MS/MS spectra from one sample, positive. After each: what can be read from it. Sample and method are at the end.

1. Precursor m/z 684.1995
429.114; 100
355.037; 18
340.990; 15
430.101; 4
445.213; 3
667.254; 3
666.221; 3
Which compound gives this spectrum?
Reads as siloxane background ion. This scan alone may not settle the call. (p = 0.93). Observed at 4.0 min.

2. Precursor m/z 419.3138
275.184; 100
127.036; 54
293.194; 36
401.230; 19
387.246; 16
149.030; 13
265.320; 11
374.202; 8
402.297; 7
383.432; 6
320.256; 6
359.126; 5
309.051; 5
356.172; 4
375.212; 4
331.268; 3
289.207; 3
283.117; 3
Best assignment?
Ion formula probably C26H43O4+. This scan alone may not settle the call. Much of the strong signal is not assigned to this ion. Observed at 4.0 min.

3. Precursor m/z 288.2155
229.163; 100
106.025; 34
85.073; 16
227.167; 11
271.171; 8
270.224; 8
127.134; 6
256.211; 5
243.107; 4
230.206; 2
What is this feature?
Composition C15H30NO4+; not identified further. This scan alone may not settle the call. Much of the strong signal is not assigned to this ion. Observed at 4.1 min.

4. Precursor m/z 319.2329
187.143; 100 (C9H19N2O2+)
116.070; 21 (C5H10NO2+)
319.232; 20 (precursor)
Identity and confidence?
Ion C14H31N4O4+, likely [M+H]+ of C14H30N4O4; structure open. (p = 0.86). Observed at 4.1 min.
Candidates for C14H30N4O4 [M+H]+, with the chance of each: 0.20 COC(=O)NCCCNCCCCNCCCNC(=O)OC (in silico); 0.80 other

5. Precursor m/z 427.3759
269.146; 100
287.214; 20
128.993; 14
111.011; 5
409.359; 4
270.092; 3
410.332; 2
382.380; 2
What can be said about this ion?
Composition C26H51O4+; not identified further. This scan alone may not settle the call. Much of the strong signal is not assigned to this ion. Observed at 4.3 min.

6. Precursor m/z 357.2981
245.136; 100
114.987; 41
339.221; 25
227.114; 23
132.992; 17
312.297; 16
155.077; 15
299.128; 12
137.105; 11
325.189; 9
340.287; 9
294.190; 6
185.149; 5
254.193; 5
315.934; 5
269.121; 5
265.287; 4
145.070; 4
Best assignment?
Ion formula probably C21H41O4+. This scan alone may not settle the call. Much of the strong signal is not assigned to this ion. Observed at 4.5 min.

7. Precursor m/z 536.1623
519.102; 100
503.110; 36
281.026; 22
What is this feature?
Reads as siloxane background ion. This scan alone may not settle the call. (p = 0.93). Observed at 4.5 min.

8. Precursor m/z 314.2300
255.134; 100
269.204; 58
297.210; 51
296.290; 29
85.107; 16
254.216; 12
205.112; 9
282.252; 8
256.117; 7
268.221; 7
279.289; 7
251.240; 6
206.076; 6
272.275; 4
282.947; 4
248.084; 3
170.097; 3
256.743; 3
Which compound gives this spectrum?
Ion formula probably C17H32NO4+. This scan alone may not settle the call. Much of the strong signal is not assigned to this ion. Observed at 4.7 min.

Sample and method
Species: Mus musculus
MS platform: LTQ Orbitrap Velos
Run details: method: lipidomics LC-MS/MS positive mode, LTQ Orbitrap Velos; time: 4 days; material: lung
Data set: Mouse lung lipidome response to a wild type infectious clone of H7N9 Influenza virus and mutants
Keywords: omics, lipidomics, H7N9
